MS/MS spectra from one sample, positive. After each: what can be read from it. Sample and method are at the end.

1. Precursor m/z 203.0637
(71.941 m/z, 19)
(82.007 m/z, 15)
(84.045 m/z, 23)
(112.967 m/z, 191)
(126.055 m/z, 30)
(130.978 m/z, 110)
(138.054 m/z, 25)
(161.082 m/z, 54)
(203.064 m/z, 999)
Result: Formula: undetermined. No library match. Retention 826 s.

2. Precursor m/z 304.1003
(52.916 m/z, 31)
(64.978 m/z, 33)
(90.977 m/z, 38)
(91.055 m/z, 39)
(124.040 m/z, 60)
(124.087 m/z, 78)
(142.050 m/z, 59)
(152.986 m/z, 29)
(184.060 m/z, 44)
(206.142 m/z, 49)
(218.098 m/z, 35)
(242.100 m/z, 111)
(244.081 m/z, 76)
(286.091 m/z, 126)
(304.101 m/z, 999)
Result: Best ion formula, uncertain: C10H19NNaO8+. (p = 0.85). Retention 829 s.
Peak formulas, by exact mass: 91.055: C7H7+ | 124.040: C6H6NO2+ loss of C4H13NaO6 | 142.050: C6H8NO3+ loss of C4H11NaO5 | 184.060: C8H10NO4+ loss of C2H9NaO4 | 242.100: C9H17NNaO5+ loss of CH2O3 | 286.091: C10H17NNaO7+ loss of H2O | 304.101: precursor

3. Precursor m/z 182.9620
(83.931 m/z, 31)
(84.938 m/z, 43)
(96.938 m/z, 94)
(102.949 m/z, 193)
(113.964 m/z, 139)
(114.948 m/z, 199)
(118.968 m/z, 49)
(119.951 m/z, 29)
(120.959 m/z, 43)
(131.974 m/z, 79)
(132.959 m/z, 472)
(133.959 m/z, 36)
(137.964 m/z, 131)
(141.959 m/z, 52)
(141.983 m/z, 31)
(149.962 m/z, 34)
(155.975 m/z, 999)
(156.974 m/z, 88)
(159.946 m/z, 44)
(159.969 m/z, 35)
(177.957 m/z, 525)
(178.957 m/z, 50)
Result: Reads as inorganic or metal-containing ion. (p = 0.80). Retention 834 s.

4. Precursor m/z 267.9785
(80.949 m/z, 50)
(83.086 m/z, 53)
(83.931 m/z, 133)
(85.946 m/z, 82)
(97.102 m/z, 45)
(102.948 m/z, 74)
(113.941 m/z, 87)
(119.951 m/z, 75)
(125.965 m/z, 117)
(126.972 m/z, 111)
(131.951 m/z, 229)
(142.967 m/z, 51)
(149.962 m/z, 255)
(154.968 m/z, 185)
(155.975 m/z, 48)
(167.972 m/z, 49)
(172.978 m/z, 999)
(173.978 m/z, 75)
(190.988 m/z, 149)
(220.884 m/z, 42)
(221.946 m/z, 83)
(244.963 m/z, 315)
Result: Reads as inorganic or metal-containing ion. (p = 0.80). Retention 834 s.

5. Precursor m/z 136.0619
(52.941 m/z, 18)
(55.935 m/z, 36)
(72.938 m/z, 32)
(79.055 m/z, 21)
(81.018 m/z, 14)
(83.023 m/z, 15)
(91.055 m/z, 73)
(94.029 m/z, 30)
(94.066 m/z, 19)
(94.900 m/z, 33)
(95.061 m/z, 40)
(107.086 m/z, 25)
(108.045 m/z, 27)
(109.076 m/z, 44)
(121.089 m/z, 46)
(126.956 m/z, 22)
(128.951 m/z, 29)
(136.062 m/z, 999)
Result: Best ion formula, uncertain: C5H6N5+. This spectrum alone may not be enough to confirm it. Retention 835 s.

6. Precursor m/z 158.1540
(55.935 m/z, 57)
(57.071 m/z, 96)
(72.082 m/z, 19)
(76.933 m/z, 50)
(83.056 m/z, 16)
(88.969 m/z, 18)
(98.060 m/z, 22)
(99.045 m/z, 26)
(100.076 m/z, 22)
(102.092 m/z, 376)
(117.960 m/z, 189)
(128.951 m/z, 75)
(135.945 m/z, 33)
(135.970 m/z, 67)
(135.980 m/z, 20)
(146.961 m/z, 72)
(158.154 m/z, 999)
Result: Ion C9H20NO+, likely [M+H]+ of C9H19NO; structure open. Retention 835 s.

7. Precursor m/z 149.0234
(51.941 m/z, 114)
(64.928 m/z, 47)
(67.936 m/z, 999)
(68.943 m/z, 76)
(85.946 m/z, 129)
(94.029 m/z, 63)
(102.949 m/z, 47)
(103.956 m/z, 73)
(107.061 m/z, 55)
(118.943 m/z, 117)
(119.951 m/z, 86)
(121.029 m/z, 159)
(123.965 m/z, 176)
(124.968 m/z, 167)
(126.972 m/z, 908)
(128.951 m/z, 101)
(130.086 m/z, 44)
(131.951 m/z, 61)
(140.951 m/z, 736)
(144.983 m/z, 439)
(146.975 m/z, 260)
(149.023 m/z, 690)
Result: Best ion formula, uncertain: C8H5O3+. Some main peaks are unassigned, so the spectrum may be mixed. Retention 836 s.

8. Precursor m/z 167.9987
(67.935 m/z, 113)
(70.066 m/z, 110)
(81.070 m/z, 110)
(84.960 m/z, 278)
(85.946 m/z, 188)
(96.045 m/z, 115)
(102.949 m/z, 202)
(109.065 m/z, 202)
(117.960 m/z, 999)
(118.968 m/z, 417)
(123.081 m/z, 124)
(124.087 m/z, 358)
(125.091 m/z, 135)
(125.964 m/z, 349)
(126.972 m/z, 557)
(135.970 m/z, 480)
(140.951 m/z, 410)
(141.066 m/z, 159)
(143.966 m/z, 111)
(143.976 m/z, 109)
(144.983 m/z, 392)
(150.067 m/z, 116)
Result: Reads as inorganic or metal-containing ion. A better scan would help confirm this. (p = 0.78). Retention 837 s.

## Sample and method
Acquired on: Q Exactive
Method: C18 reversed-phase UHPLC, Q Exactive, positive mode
Run type: blank
Dataset: Lab Serum Samples - No Phree Kit 020520
